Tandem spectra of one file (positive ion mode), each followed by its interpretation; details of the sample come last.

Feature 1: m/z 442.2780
mass 166.0533; intensity 999; id C11H6N2+•,
mass 136.0756; intensity 609; id C8H10NO+,
mass 86.0962; intensity 462; id C5H12N+,
mass 70.0650; intensity 353; id C4H8N+,
mass 225.1714; intensity 347; id C11H21N4O+,
mass 249.1602; intensity 281; id C14H21N2O2+ (C5H15N5O3 lost),
mass 442.2786; intensity 278; id precursor,
mass 329.1174; intensity 253,
mass 75.0261; intensity 155,
mass 74.0235; intensity 152; id C2H4NO2+,
mass 265.1187; intensity 134; id C13H17N2O4+ (C6H19N5O lost),
mass 173.0922; intensity 116; id C7H13N2O3+,
mass 183.1494; intensity 102; id C10H19N2O+,
mass 157.1084; intensity 94; id C6H13N4O+,
mass 112.0869; intensity 92; id C5H10N3+,
mass 116.0704; intensity 86; id C5H10NO2+,
mass 149.0266; intensity 85,
mass 230.1140; intensity 76,
mass 122.0711; intensity 72; id C6H8N3+,
mass 72.0806; intensity 50; id C4H10N+,
mass 345.2250; intensity 50; id C14H29N6O4+ (C5H7NO lost),
mass 277.1555; intensity 49; id C15H21N2O3+ (C4H15N5O2 lost),
mass 84.0807; intensity 43; id C5H10N+
Annotation: Likely formula C19H35N7O5 ([M+H]+, ion C19H36N7O5+). A better scan would help confirm this. RT 2.1 min.

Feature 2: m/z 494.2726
mass 110.0710; intensity 999; id C5H8N3+,
mass 195.0877; intensity 813; id C8H11N4O2+,
mass 70.0648; intensity 707; id C4H8N+,
mass 494.2729; intensity 431; id precursor,
mass 127.0863; intensity 404; id C6H11N2O+,
mass 155.0813; intensity 314; id C7H11N2O2+,
mass 183.1494; intensity 310; id C10H19N2O+,
mass 300.1928; intensity 305,
mass 259.1559; intensity 269; id C14H19N4O+,
mass 86.0961; intensity 210; id C5H12N+,
mass 72.0805; intensity 195; id C4H10N+,
mass 211.1444; intensity 194; id C11H19N2O2+,
mass 167.0928; intensity 190; id C7H11N4O+,
mass 357.2142; intensity 147; id C16H29N4O5+ (C6H7N3O lost),
mass 268.1663; intensity 138; id C13H22N3O3+,
mass 203.1392; intensity 110; id C9H19N2O3+,
mass 122.0709; intensity 102; id C6H8N3+,
mass 405.2261; intensity 98,
mass 157.1083; intensity 97; id C6H13N4O+,
mass 86.0598; intensity 90; id C4H8NO+,
mass 120.0805; intensity 84; id C8H10N+,
mass 112.0867; intensity 78; id C5H10N3+,
mass 274.1304; intensity 75; id C13H16N5O2+,
mass 377.2318; intensity 72,
mass 129.1019; intensity 69; id C6H13N2O+,
mass 240.1709; intensity 61; id C12H22N3O2+,
mass 159.0916; intensity 58; id C10H11N2+,
mass 221.1284; intensity 58; id C12H17N2O2+,
mass 84.0805; intensity 58; id C5H10N+,
mass 89.1071; intensity 58; id C4H13N2+,
mass 115.0861; intensity 58; id C5H11N2O+,
mass 217.1345; intensity 54; id C13H17N2O+,
mass 423.2368; intensity 54,
mass 287.1509; intensity 49; id C15H19N4O2+,
mass 131.0810; intensity 47; id C5H11N2O2+
Annotation: Ion formula probably C22H36N7O6+. This ion alone may not settle the call. RT 2.1 min.

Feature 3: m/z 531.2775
mass 86.0963; intensity 999; id C5H12N+,
mass 72.0807; intensity 909; id C4H10N+,
mass 531.2772; intensity 547; id precursor,
mass 89.1072; intensity 285; id C4H13N2+,
mass 202.1916; intensity 224; id C10H24N3O+,
mass 289.2242; intensity 141; id C13H29N4O3+,
mass 173.1285; intensity 82; id C8H17N2O2+,
mass 185.1650; intensity 65; id C10H21N2O+,
mass 187.1443; intensity 41; id C9H19N2O2+
Annotation: Ion formula probably C22H39N6O9+. A better scan would help confirm this. RT 2.1 min.

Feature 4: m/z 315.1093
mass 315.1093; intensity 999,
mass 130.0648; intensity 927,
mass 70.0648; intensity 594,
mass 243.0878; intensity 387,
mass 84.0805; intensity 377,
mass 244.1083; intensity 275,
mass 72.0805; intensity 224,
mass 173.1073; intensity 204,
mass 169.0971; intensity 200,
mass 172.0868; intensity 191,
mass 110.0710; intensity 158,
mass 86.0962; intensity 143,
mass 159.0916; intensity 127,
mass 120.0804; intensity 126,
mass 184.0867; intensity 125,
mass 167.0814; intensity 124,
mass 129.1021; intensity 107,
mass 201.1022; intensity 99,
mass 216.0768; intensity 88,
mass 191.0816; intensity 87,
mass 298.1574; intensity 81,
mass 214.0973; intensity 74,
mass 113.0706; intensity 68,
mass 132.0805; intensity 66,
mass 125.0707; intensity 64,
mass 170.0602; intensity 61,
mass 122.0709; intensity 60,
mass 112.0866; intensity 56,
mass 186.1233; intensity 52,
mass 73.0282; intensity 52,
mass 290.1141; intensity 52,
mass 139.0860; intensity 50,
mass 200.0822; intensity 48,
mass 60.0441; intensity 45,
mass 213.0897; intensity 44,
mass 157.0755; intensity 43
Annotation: Ranked ion formulas (unconfirmed): C15H15N4O4+ 0.65. Top candidate: [M+H]+ of C15H14N4O4. If C15H15N4O4+: peaks explained: 244.1083 C13H14N3O2+, 243.0878 C12H11N4O2+, 216.0768 C11H10N3O2+, 214.0973 C12H12N3O+, 201.1022 C12H13N2O+, 200.0822 C11H10N3O+, 191.0816 C10H11N2O2+, 184.0867 C11H10N3+, 173.1073 C11H13N2+, 172.0868 C10H10N3+, 170.0602 C11H8NO+, 167.0814 C8H11N2O2+, 159.0916 C10H11N2+, 157.0755 C10H9N2+, 139.0860 C7H11N2O+, 132.0805 C9H10N+, 130.0648 C9H8N+, 125.0707 C6H9N2O+, 122.0709 C6H8N3+, 120.0804 C8H10N+, 113.0706 C5H9N2O+, 112.0866 C5H10N3+, 110.0710 C5H8N3+, 84.0805 C5H10N+, 73.0282 C3H5O2+, 70.0648 C4H8N+, 60.0441 C2H6NO+. RT 2.2 min.

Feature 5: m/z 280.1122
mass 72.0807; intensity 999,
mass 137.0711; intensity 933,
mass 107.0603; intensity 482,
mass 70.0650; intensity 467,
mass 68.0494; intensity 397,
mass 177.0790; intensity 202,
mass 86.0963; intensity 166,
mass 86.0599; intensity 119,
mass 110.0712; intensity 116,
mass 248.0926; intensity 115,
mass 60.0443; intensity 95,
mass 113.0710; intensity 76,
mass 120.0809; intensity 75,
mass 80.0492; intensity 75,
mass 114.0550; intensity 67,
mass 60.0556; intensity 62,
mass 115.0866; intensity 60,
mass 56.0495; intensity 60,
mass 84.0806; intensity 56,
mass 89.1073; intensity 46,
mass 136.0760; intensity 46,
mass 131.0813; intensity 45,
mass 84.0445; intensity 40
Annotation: Ranked ion formulas (unconfirmed): C13H18N3O2S+ 0.81. Top candidate: [M+H]+ of C13H17N3O2S. If C13H18N3O2S+: fragments: 137.0711 C7H9N2O+, 136.0760 C8H10NO+, 131.0813 C5H11N2O2+, 120.0809 C8H10N+, 115.0866 C5H11N2O+, 114.0550 C5H8NO2+, 113.0710 C5H9N2O+, 110.0712 C5H8N3+, 107.0603 C6H7N2+, 89.1073 C4H13N2+, 86.0963 C5H12N+, 86.0599 C4H8NO+, 84.0806 C5H10N+, 84.0445 C4H6NO+, 80.0492 C5H6N+, 72.0807 C4H10N+, 70.0650 C4H8N+, 68.0494 C4H6N+, 60.0443 C2H6NO+, 56.0495 C3H6N+. RT 2.2 min.

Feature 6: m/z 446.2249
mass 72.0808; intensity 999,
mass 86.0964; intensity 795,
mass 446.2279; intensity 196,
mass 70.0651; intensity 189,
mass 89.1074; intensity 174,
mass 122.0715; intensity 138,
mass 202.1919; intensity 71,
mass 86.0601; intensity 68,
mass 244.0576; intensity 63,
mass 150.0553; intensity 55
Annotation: Ranked ion formulas (unconfirmed): C18H32N5O8+ 0.50. Top candidate: [M+H]+ of C18H31N5O8. If C18H32N5O8+: fragments: 202.1919 C10H24N3O+, 150.0553 C8H8NO2+, 122.0715 C6H8N3+, 89.1074 C4H13N2+, 86.0964 C5H12N+, 86.0601 C4H8NO+, 72.0808 C4H10N+, 70.0651 C4H8N+. RT 2.2 min.

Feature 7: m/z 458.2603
mass 70.0651; intensity 999; id C4H8N+,
mass 147.0763; intensity 563; id C5H11N2O3+,
mass 181.0971; intensity 500; id C9H13N2O2+,
mass 260.1601; intensity 366; id C11H22N3O4+ (C9H14N2O3 lost),
mass 86.0963; intensity 308; id C5H12N+,
mass 171.1127; intensity 272; id C8H15N2O2+,
mass 199.1076; intensity 250; id C9H15N2O3+,
mass 130.0497; intensity 228; id C5H8NO3+,
mass 294.1811; intensity 183; id C15H24N3O3+ (C5H12N2O4 lost),
mass 183.1490; intensity 141; id C10H19N2O+,
mass 187.1439; intensity 116; id C9H19N2O2+,
mass 458.2561; intensity 107; id precursor,
mass 72.0807; intensity 92; id C4H10N+,
mass 169.1335; intensity 75; id C9H17N2O+,
mass 312.1921; intensity 66; id C15H26N3O4+ (C5H10N2O3 lost),
mass 244.1291; intensity 47; id C10H18N3O4+,
mass 84.0443; intensity 46; id C4H6NO+,
mass 243.1336; intensity 44; id C11H19N2O4+,
mass 197.1281; intensity 44; id C10H17N2O2+,
mass 155.0812; intensity 40; id C7H11N2O2+
Annotation: Likely formula C20H35N5O7 ([M+H]+, ion C20H36N5O7+). A better scan would help confirm this. RT 2.2 min.

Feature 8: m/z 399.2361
mass 122.0710; intensity 999; id C6H8N3+,
mass 70.0649; intensity 810; id C4H8N+,
mass 212.1031; intensity 356; id C9H14N3O3+ (C8H17N3O2 lost),
mass 72.0805; intensity 355; id C4H10N+,
mass 110.0710; intensity 170; id C5H8N3+,
mass 241.1120; intensity 167,
mass 200.1393; intensity 132; id C9H18N3O2+ (C8H13N3O3 lost),
mass 127.0864; intensity 127; id C6H11N2O+,
mass 86.0598; intensity 114; id C4H8NO+,
mass 86.0962; intensity 113; id C5H12N+,
mass 167.0813; intensity 102; id C8H11N2O2+,
mass 184.1081; intensity 90; id C8H14N3O2+,
mass 115.0210; intensity 90,
mass 155.0814; intensity 70; id C7H11N2O2+,
mass 123.0784; intensity 65,
mass 120.0473; intensity 60,
mass 139.0975; intensity 59; id C6H11N4+,
mass 68.0492; intensity 56; id C4H6N+,
mass 81.0445; intensity 49; id C4H5N2+,
mass 259.1194; intensity 46,
mass 131.0815; intensity 44; id C5H11N2O2+,
mass 150.0549; intensity 44; id C8H8NO2+,
mass 124.0865; intensity 44; id C6H10N3+,
mass 116.0704; intensity 42; id C5H10NO2+
Annotation: Ion formula probably C17H31N6O5+. A better scan would help confirm this. RT 2.2 min.
Ranked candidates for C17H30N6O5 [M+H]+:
CC(C)CC(NC(=O)C1CCCN1)C(=O)NC(CC(N)=O)C(=O)NCC(N)=O (in silico): 0.13
something else: 0.87

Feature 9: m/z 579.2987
mass 202.1913; intensity 999; id C10H24N3O+,
mass 296.0882; intensity 978; id C12H14N3O6+,
mass 561.2874; intensity 929; id C23H41N6O10+ (H2O lost),
mass 515.2819; intensity 929; id C22H39N6O8+ (CH2O2 + H2O lost),
mass 86.0963; intensity 898; id C5H12N+,
mass 89.1072; intensity 812; id C4H13N2+,
mass 289.2240; intensity 611; id C13H29N4O3+,
mass 124.0868; intensity 546; id C6H10N3+,
mass 543.2762; intensity 486; id C23H39N6O9+ (2 H2O lost),
mass 314.0987; intensity 482; id C12H16N3O7+,
mass 278.0778; intensity 403; id C12H12N3O5+,
mass 110.0711; intensity 364; id C5H8N3+,
mass 140.0817; intensity 337; id C6H10N3O+,
mass 209.0557; intensity 333; id C9H9N2O4+,
mass 306.0726; intensity 291; id C13H12N3O6+,
mass 324.0827; intensity 288,
mass 123.0789; intensity 271; id C6H9N3+•,
mass 227.0663; intensity 266; id C9H11N2O5+,
mass 342.0934; intensity 231,
mass 185.1650; intensity 205; id C10H21N2O+,
mass 117.1020; intensity 201; id C5H13N2O+,
mass 255.0617; intensity 193,
mass 173.1284; intensity 182; id C8H17N2O2+,
mass 381.1778; intensity 167; id C19H27NO7+•,
mass 268.0933; intensity 158; id C11H14N3O5+,
mass 399.1896; intensity 144,
mass 138.0660; intensity 123; id C6H8N3O+,
mass 86.0598; intensity 123; id C4H8NO+,
mass 286.1041; intensity 122; id C11H16N3O6+,
mass 230.1866; intensity 107; id C11H24N3O2+,
mass 126.0662; intensity 107; id C5H8N3O+,
mass 497.2716; intensity 105,
mass 199.0714; intensity 105; id C8H11N2O4+,
mass 525.2682; intensity 102; id C23H37N6O8+ (3 H2O lost),
mass 237.0507; intensity 100; id C10H9N2O5+,
mass 409.1739; intensity 99
Annotation: Ion formula probably C23H43N6O11+. This ion alone may not settle the call. RT 2.2 min.

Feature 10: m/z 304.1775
mass 245.1288; intensity 999; id C14H17N2O2+ (CH5N3 lost),
mass 70.0651; intensity 773; id C4H8N+,
mass 217.1339; intensity 572; id C13H17N2O+ (C2H5N3O lost),
mass 98.0600; intensity 560; id C5H8NO+,
mass 72.0807; intensity 506; id C4H10N+,
mass 120.0808; intensity 336; id C8H10N+ (C7H12N4O2 lost),
mass 86.0963; intensity 300; id C5H12N+,
mass 304.1772; intensity 266; id precursor,
mass 115.0866; intensity 185; id C5H11N2O+ (C10H11N3O lost),
mass 86.0600; intensity 183; id C4H8NO+,
mass 200.1071; intensity 148; id C13H14NO+ (C2H8N4O lost),
mass 60.0557; intensity 131,
mass 91.0542; intensity 125; id C7H7+,
mass 175.0869; intensity 125; id C10H11N2O+ (C5H11N3O lost),
mass 110.0713; intensity 117; id C5H8N3+ (C10H14N2O2 lost),
mass 87.0997; intensity 112,
mass 287.1514; intensity 103; id C15H19N4O2+ (NH3 lost),
mass 71.0491; intensity 84; id C4H7O+,
mass 114.0551; intensity 79; id C5H8NO2+ (C10H14N4 lost),
mass 112.0870; intensity 75; id C5H10N3+ (C10H12N2O2 lost),
mass 172.1120; intensity 75; id C12H14N+ (C3H8N4O2 lost),
mass 123.0791; intensity 72,
mass 84.0809; intensity 71; id C5H10N+,
mass 73.0841; intensity 70,
mass 131.0816; intensity 68; id C5H11N2O2+ (C10H11N3 lost),
mass 124.0866; intensity 66; id C6H10N3+ (C9H12N2O2 lost),
mass 71.0685; intensity 65,
mass 113.0708; intensity 51; id C5H9N2O+ (C10H13N3O lost),
mass 130.0651; intensity 49; id C9H8N+ (C6H14N4O2 lost),
mass 138.0662; intensity 48; id C6H8N3O+ (C9H14N2O lost),
mass 60.0445; intensity 47; id C2H6NO+,
mass 143.0816; intensity 41; id C6H11N2O2+ (C9H11N3 lost)
Annotation: [M+H]+ of C15H21N5O2; a weak lead is N=C(N)NCCCC1NC(=O)C(Cc2ccccc2)NC1=O or something close to it. RT 2.2 min.
Ranked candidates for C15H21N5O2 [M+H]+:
N=C(N)NCCCC1NC(=O)C(Cc2ccccc2)NC1=O: 0.51
CC1(CCNC(=N)N)NC(=O)C(Cc2ccccc2)NC1=O (in silico): 0.03
something else: 0.46

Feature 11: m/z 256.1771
mass 70.0651; intensity 999; id C4H8N+ (C7H14N4O2 lost),
mass 157.1082; intensity 250; id C6H13N4O+ (C5H9NO lost),
mass 169.1334; intensity 166; id C9H17N2O+ (C2H5N3O lost),
mass 228.1818; intensity 150; id C10H22N5O+ (CO lost),
mass 112.0868; intensity 132; id C5H10N3+ (C6H12N2O2 lost),
mass 124.1119; intensity 126; id C8H14N+ (C3H8N4O2 lost),
mass 98.0599; intensity 104; id C5H8NO+ (C6H14N4O lost),
mass 211.1552; intensity 68; id C10H19N4O+ (CH3NO lost),
mass 115.0864; intensity 56; id C5H11N2O+ (C6H11N3O lost),
mass 72.0807; intensity 53; id C4H10N+ (C7H12N4O2 lost),
mass 60.0556; intensity 47,
mass 140.0817; intensity 43; id C6H10N3O+ (C5H12N2O lost),
mass 113.0708; intensity 42; id C5H9N2O+ (C6H13N3O lost)
Annotation: Ion formula probably C11H22N5O2+. This spectrum alone may not be enough to confirm it. RT 2.2 min.
Ranked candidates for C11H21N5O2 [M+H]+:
NC(N)=NCCCCNC(=O)C1CCCN1C=O: 0.24
something else: 0.76

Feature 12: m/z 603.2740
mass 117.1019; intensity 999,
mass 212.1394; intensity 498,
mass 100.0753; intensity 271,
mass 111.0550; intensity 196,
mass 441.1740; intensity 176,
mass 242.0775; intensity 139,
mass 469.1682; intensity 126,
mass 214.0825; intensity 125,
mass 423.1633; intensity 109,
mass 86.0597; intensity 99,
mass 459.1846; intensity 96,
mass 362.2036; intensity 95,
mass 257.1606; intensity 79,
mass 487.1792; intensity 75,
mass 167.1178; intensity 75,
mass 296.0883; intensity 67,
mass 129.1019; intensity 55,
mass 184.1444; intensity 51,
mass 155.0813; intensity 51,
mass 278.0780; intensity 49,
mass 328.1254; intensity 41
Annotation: Fragments with one fitting formula: 167.1178 C9H15N2O+, 155.0813 C7H11N2O2+, 129.1019 C6H13N2O+, 117.1019 C5H13N2O+, 111.0550 C5H7N2O+, 100.0753 C5H10NO+, 86.0597 C4H8NO+. Ranked ion formulas (unconfirmed): C23H39N8O11+ 0.18. RT 2.2 min.

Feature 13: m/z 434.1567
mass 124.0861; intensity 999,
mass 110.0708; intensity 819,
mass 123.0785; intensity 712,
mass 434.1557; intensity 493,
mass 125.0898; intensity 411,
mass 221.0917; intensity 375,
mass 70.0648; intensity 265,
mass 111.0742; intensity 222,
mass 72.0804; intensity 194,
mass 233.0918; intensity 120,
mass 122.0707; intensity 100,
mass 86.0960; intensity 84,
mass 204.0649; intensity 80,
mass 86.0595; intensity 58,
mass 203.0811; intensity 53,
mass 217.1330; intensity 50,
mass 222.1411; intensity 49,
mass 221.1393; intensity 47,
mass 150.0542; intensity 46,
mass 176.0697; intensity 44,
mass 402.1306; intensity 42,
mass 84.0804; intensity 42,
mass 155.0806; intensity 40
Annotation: Fragments with one fitting formula: 122.0707 C6H8N3+, 110.0708 C5H8N3+, 86.0960 C5H12N+, 86.0595 C4H8NO+, 72.0804 C4H10N+, 70.0648 C4H8N+. Commonly read as 110.0708 (histidine immonium), 70.0648 (proline immonium), though other structures fit. RT 2.2 min.

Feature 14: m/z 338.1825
mass 70.0651; intensity 999; id C4H8N+,
mass 175.1196; intensity 280; id C6H15N4O2+ (C9H9NO2 lost),
mass 72.0807; intensity 265; id C4H10N+,
mass 120.0809; intensity 194; id C8H10N+,
mass 136.0758; intensity 164; id C8H10NO+,
mass 86.0601; intensity 125; id C4H8NO+,
mass 60.0556; intensity 122,
mass 112.0870; intensity 117; id C5H10N3+,
mass 121.0843; intensity 111,
mass 86.0964; intensity 105; id C5H12N+,
mass 98.0600; intensity 97; id C5H8NO+,
mass 115.0868; intensity 88; id C5H11N2O+,
mass 84.0807; intensity 87; id C5H10N+,
mass 158.0927; intensity 83; id C6H12N3O2+ (C9H12N2O2 lost),
mass 116.0707; intensity 71; id C5H10NO2+,
mass 130.0657; intensity 58; id C9H8N+,
mass 129.1026; intensity 58; id C6H13N2O+,
mass 131.0817; intensity 57; id C5H11N2O2+,
mass 338.1816; intensity 56; id precursor,
mass 114.0550; intensity 56; id C5H8NO2+,
mass 60.0442; intensity 54; id C2H6NO+,
mass 122.0713; intensity 53; id C6H8N3+,
mass 140.0817; intensity 51; id C6H10N3O+ (C9H14N2O3 lost),
mass 74.0600; intensity 48; id C3H8NO+,
mass 131.0693; intensity 45,
mass 157.1084; intensity 43; id C6H13N4O+ (C9H11NO3 lost),
mass 84.0444; intensity 42; id C4H6NO+
Annotation: Likely formula C15H23N5O4 ([M+H]+, ion C15H24N5O4+). RT 2.3 min.
Ranked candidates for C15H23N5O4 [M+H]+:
Kyotorphin, N=C(N)NCCCC(NC(=O)C(N)Cc1ccc(O)cc1)C(=O)O: 0.23
Arginyltyrosine, N=C(N)NCCCC(N)C(=O)NC(Cc1ccc(O)cc1)C(=O)O: 0.18
something else: 0.59

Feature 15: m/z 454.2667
mass 70.0650; intensity 999; id C4H8N+,
mass 72.0807; intensity 596; id C4H10N+,
mass 136.0759; intensity 467; id C8H10NO+,
mass 120.0808; intensity 420; id C8H10N+,
mass 169.1339; intensity 317; id C9H17N2O+,
mass 141.1024; intensity 274; id C7H13N2O+,
mass 286.1776; intensity 264,
mass 137.0792; intensity 225,
mass 197.1290; intensity 182; id C10H17N2O2+,
mass 169.0977; intensity 158; id C8H13N2O2+,
mass 236.1766; intensity 128; id C13H22N3O+,
mass 86.0600; intensity 120; id C4H8NO+,
mass 143.1181; intensity 119; id C7H15N2O+,
mass 89.1073; intensity 117; id C4H13N2+,
mass 150.0552; intensity 96; id C8H8NO2+,
mass 84.0807; intensity 91; id C5H10N+,
mass 129.1023; intensity 81; id C6H13N2O+,
mass 86.0964; intensity 79; id C5H12N+,
mass 284.1324; intensity 77,
mass 68.0495; intensity 68; id C4H6N+,
mass 183.1501; intensity 59; id C10H19N2O+,
mass 116.0704; intensity 59; id C5H10NO2+,
mass 244.1310; intensity 53,
mass 341.1820; intensity 53; id C15H25N4O5+ (C6H11NO lost),
mass 98.0600; intensity 51; id C5H8NO+,
mass 122.0713; intensity 51; id C6H8N3+,
mass 213.1238; intensity 51; id C10H17N2O3+,
mass 189.1238; intensity 49; id C8H17N2O3+,
mass 115.0867; intensity 47; id C5H11N2O+,
mass 84.0443; intensity 43; id C4H6NO+,
mass 283.1308; intensity 43,
mass 266.1512; intensity 42,
mass 323.2104; intensity 41,
mass 191.0675; intensity 41
Annotation: Ion formula probably C21H36N5O6+. RT 2.3 min.

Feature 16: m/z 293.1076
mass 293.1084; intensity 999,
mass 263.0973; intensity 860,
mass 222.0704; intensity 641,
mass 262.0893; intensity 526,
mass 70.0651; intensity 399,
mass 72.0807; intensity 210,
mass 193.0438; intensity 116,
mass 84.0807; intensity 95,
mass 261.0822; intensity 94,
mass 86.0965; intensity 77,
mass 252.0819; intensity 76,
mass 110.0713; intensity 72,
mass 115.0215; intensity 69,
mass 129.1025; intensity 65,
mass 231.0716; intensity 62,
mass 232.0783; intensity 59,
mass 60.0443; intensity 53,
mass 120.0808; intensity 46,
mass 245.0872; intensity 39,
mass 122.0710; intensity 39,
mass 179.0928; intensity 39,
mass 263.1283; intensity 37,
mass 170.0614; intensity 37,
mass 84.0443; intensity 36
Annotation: Neutral losses: CH2O to 263.0973. Fragments with one fitting formula: 120.0808 C8H10N+, 110.0713 C5H8N3+, 86.0965 C5H12N+, 84.0807 C5H10N+, 72.0807 C4H10N+, 70.0651 C4H8N+, 60.0443 C2H6NO+. Commonly read as 70.0651 (proline immonium), though other structures fit. RT 2.3 min.

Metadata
Species: Burkholderia
Mass spectrometer: Orbitrap ID-X
Genotype: empty vector control
Extract: XAD resin
Method: Orbitrap ID-X LC-MS/MS
Project: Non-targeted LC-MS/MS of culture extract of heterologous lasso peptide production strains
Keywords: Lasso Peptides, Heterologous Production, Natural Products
